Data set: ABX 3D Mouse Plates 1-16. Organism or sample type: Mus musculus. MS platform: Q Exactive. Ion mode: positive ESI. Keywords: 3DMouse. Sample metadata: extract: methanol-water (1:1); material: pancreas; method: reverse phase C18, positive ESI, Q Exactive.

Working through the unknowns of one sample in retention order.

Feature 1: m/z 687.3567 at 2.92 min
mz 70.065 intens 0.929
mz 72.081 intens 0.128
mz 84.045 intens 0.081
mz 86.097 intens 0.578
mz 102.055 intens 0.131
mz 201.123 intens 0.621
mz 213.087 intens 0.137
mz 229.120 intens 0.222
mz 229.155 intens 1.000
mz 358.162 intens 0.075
Likely formula C30H50N6O12 ([M+H]+, ion C30H51N6O12+). Estimated probability 0.80.
Peak formulas, by exact mass: 70.065 C4H8N+; 72.081 C4H10N+; 84.045 C4H6NO+; 86.097 C5H12N+; 102.055 C4H8NO2+; 201.123 C9H17N2O3+; 213.087 C9H13N2O4+; 229.120 C11H13N6+; 229.155 C11H21N2O3+; 358.162 C15H24N3O7+

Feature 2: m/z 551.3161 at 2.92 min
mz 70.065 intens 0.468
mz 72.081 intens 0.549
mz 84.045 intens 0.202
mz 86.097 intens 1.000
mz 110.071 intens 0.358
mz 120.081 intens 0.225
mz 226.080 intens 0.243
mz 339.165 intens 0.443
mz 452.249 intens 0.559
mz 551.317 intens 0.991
Best ion formula, uncertain: C24H44N6NaO7+. This ion alone may not settle the call. Estimated probability 0.51.
Peak formulas, by exact mass: 70.065 C4H8N+; 72.081 C4H10N+; 84.045 C4H6NO+; 86.097 C5H12N+; 110.071 C5H8N3+; 120.081 C8H10N+; 226.080 C7H13N3NaO4+; 339.165 C13H24N4NaO5+; 452.249 C19H35N5NaO6+ (loss of C5H9NO); 551.317 C24H44N6NaO7+ precursor

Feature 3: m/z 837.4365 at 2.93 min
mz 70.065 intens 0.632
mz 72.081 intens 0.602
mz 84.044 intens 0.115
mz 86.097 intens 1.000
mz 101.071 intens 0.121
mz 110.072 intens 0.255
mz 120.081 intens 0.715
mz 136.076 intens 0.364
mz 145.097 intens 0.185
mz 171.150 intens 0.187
Fragments with one fitting formula: 171.150 C9H19N2O+, 145.097 C6H13N2O2+, 136.076 C8H10NO+, 120.081 C8H10N+, 110.072 C5H8N3+, 101.071 C4H9N2O+, 86.097 C5H12N+, 84.044 C4H6NO+, 72.081 C4H10N+, 70.065 C4H8N+. Possible markers: 136.076 (tyrosine immonium), 120.081 (phenylalanine immonium), 110.072 (histidine immonium).
